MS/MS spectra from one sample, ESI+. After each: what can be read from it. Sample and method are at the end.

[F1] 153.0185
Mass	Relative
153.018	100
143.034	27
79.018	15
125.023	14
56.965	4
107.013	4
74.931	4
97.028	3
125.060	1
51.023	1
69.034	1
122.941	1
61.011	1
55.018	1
The ion is C7H5O4+. Estimated probability 1.00. Observed at 0.6 min.
Peak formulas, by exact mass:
- 79.018 C5H3O+ loss of C2H2O3
- 97.028 C5H5O2+ loss of C2O2
- 125.023 C6H5O3+ loss of CO
- 153.018 C7H5O4+ (precursor)

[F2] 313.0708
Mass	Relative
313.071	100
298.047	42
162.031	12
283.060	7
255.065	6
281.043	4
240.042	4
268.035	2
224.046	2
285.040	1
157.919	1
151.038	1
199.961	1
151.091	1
Tentatively Maxima isoflavone G, COc1cc2c(cc1-c1coc3cc(O)ccc3c1=O)OCO2 (C17H12O6, [M+H]+). Class: Isoflavonoids. Estimated probability 0.70. Observed at 2.1 min.
Candidates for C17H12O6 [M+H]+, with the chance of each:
- 0.70 Maxima isoflavone G, COc1cc2c(cc1-c1coc3cc(O)ccc3c1=O)OCO2
- 0.30 other
Peak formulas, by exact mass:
- 162.031 C9H6O3+•
- 255.065 C15H11O4+ loss of C2H2O2
- 283.060 C16H11O5+ loss of CH2O
- 298.047 C16H10O6+•
- 313.071 C17H13O6+ (precursor)

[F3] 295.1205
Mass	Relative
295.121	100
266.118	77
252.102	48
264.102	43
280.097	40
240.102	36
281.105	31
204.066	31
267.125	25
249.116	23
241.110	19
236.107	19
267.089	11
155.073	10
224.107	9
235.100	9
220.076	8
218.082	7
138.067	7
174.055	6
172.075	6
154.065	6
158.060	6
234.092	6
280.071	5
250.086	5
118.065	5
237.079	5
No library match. Tentative formulas, best first: C15H20ClN2O2+ (score 0.72, explains 94%). The first would be C15H19ClN2O2 as [M+H]+. Assuming C15H20ClN2O2+: fragments: 281.105 C14H18ClN2O2+, 267.125 C14H20ClN2O+, 267.089 C13H16ClN2O2+, 249.116 C14H18ClN2+, 241.110 C12H18ClN2O+, 237.079 C12H14ClN2O+, 235.100 C13H16ClN2+, 174.055 C10H8NO2+, 172.075 C11H10NO+, 158.060 C10H8NO+, 154.065 C11H8N+, 118.065 C8H8N+. Losses from the precursor: CO to 267.125, C2H4 to 267.089, CH2O2 to 249.116, C2H4O2 to 235.100. Observed at 2.2 min.

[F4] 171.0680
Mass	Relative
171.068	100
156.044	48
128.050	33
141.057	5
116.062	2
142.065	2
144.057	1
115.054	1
Likely calcium adduct ion: CaC5H13N3O+. Estimated probability 0.68. Observed at 2.2 min.

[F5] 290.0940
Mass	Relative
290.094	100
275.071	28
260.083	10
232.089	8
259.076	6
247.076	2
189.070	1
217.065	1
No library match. Tentative formulas, best first: C16H17ClNO2+ (score 0.89, explains 100%). The first would be C16H16ClNO2 as [M+H]+. Assuming C16H17ClNO2+: main product ions: 260.083 C15H15ClNO+, 232.089 C14H15ClN+. Losses from the precursor: CH2O to 260.083. Observed at 2.3 min.

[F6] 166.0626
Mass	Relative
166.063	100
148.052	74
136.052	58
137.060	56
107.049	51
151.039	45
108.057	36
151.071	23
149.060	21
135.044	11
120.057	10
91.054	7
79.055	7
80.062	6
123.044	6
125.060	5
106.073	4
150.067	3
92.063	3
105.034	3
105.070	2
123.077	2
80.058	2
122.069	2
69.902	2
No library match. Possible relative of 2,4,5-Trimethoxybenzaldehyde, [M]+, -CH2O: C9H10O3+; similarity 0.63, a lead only. Tentative formulas, best first: C5H13NO3P+ (score 0.79, explains 89%). The first would be C5H12NO3P as [M+H]+. Losses from the precursor: H2O to 148.052, CH2O to 136.052, CH2O2 to 120.057. Observed at 2.3 min.

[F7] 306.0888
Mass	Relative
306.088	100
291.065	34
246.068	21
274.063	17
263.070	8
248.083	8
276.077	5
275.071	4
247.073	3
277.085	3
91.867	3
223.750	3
Likely formula C16H16ClNO3 ([M+H]+, ion C16H17ClNO3+). Estimated probability 0.74. Observed at 2.3 min.
Peak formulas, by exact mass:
- 246.068 C14H13ClNO+ loss of C2H4O2
- 248.083 C14H15ClNO+ loss of C2H2O2
- 263.070 C14H14ClNO2+•
- 274.063 C15H13ClNO2+ loss of CH4O
- 275.071 C15H14ClNO2+•
- 306.088 C16H17ClNO3+ (precursor)

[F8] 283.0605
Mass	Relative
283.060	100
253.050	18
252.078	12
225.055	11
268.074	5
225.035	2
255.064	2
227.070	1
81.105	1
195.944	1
Tentatively Pseudobaptigenin, O=c1c(-c2ccc3c(c2)OCO3)coc2cc(O)ccc12 or a related isomer (C16H10O5, [M+H]+). Class: Isoflavonoids. Estimated probability 0.64. Observed at 2.4 min.
Candidates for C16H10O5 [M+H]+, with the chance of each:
- 0.21 Pseudobaptigenin, O=c1c(-c2ccc3c(c2)OCO3)coc2cc(O)ccc12
- 0.03 2-(1,3-benzodioxol-5-yl)-3-hydroxychromen-4-one, O=c1c(O)c(-c2ccc3c(c2)OCO3)oc2ccccc12
- 0.03 Dehydromaackiain, Oc1ccc2c(c1)OCc1c-2oc2cc3c(cc12)OCO3
- 0.73 other
Peak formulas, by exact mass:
- 225.055 C14H9O3+ loss of C2H2O2
- 227.070 C14H11O3+ loss of C2O2
- 253.050 C15H9O4+ loss of CH2O
- 283.060 C16H11O5+ (precursor)

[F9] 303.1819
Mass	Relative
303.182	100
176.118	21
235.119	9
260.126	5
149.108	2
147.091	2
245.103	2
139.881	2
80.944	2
Tentatively Aurantiamine, C=CC(C)(C)c1[nH]cnc1C=C1N=C(O)C(C(C)C)N=C1O (C16H22N4O2, [M+H]+). Class: Carboxylic acids and derivatives. Estimated probability 0.66. Observed at 2.4 min.
Candidates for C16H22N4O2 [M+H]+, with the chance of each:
- 0.66 Aurantiamine, C=CC(C)(C)c1[nH]cnc1C=C1N=C(O)C(C(C)C)N=C1O
- 0.12 Viridamine, CC(C)=CCc1ncc(C=C2N=C(O)C(C(C)C)N=C2O)[nH]1
- 0.22 other
Peak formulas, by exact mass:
- 147.091 C9H11N2+
- 149.108 C9H13N2+
- 176.118 C10H14N3+
- 235.119 C11H15N4O2+ loss of C5H8
- 245.103 C12H13N4O2+ loss of C4H10
- 260.126 C13H16N4O2+•
- 303.182 C16H23N4O2+ (precursor)

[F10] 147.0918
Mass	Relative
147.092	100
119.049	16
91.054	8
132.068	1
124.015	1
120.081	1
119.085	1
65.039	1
Ion formula probably C9H11N2+. Observed at 2.5 min.

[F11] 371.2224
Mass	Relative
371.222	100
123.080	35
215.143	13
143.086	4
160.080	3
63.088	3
The ion is C23H31O4+. This scan alone may not settle the call. Estimated probability 0.92. Observed at 2.8 min.
Peak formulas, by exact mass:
- 123.080 C8H11O+
- 143.086 C11H11+
- 215.143 C15H19O+
- 371.222 C23H31O4+ (precursor)

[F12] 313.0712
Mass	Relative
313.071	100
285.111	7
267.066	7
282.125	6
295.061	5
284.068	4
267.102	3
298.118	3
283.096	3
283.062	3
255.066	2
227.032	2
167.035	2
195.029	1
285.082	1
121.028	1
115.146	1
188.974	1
Ion formula probably C17H13O6+. Observed at 3.1 min.

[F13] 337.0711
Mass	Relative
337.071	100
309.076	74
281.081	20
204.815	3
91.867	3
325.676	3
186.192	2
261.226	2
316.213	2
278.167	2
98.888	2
Ion formula probably C19H13O6+. Estimated probability 0.87. Observed at 3.1 min.
Peak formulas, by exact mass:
- 281.081 C17H13O4+ loss of C2O2
- 309.076 C18H13O5+ loss of CO
- 337.071 C19H13O6+ (precursor)

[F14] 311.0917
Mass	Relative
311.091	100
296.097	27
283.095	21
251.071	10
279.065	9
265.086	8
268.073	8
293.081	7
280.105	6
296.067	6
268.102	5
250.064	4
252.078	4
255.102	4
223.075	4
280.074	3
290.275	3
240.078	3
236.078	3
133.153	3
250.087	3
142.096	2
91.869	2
The ion is C18H15O5+. Observed at 3.1 min.

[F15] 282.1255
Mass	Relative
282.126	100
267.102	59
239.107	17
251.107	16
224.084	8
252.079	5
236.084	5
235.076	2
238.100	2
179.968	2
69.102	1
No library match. Tentative formulas, best first: C15H21ClNO2+ (score 0.65, explains 91%). The first would be C15H20ClNO2 as [M+H]+. Assuming C15H21ClNO2+: peaks explained: 252.079 C13H15ClNO2+, 236.084 C13H15ClNO+, 224.084 C12H15ClNO+. Observed at 3.1 min.

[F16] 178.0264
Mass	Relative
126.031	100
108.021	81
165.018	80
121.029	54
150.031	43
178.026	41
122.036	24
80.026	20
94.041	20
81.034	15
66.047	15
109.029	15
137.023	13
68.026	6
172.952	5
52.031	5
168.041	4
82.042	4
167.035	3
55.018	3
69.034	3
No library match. Tentative formulas, best first: C5H9NO4P+ (score 0.21, explains 93%). Losses from the precursor: CO to 150.031. Low-mass fragments fit 109.029 C6H5O2+, 81.034 C5H5O+. Observed at 3.8 min.

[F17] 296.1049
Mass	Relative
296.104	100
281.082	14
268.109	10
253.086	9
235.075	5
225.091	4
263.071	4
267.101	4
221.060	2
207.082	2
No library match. Tentative formulas, best first: C14H19NO4P+ (score 0.60, explains 93%). The first would be C14H18NO4P as [M+H]+. Losses from the precursor: CO to 268.109. Observed at 4.0 min.

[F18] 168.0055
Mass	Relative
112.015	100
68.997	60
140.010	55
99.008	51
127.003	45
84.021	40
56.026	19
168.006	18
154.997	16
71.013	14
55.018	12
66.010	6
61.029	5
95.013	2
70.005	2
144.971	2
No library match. Tentative formulas, best first: C3H7NO5P+ (score 0.79, explains 91%). The first would be C3H6NO5P as [M+H]+. Assuming C3H7NO5P+: peaks explained: 140.010 C2H7NO4P+, 112.015 CH7NO3P+, 71.013 C3H3O2+, 68.997 C3HO2+, 61.029 C2H5O2+, 55.018 C3H3O+. Losses from the precursor: CO to 140.010. Observed at 4.9 min.

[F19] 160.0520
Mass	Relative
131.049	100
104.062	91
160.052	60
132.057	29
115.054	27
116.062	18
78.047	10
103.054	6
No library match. No formula scored well. Losses from the precursor: CO to 132.057, CO2 to 116.062. Low-mass fragments fit 115.054 C9H7+, 103.054 C8H7+. Observed at 5.2 min.

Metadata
Instrument: Q Exactive
Study design: Benchmarking dataset of NIH natural product library plates pooled and run on a Q Exactive. Runs vary in in-source fragmentation energy and MS2 collision energy. No biological groups are compared.
This injection: run type: standard; material: NIH natural products library pooled plates 8, 10, 18, 20, 28; method: ddMS2 collision energy 45 eV with in-source fragmentation
Dataset: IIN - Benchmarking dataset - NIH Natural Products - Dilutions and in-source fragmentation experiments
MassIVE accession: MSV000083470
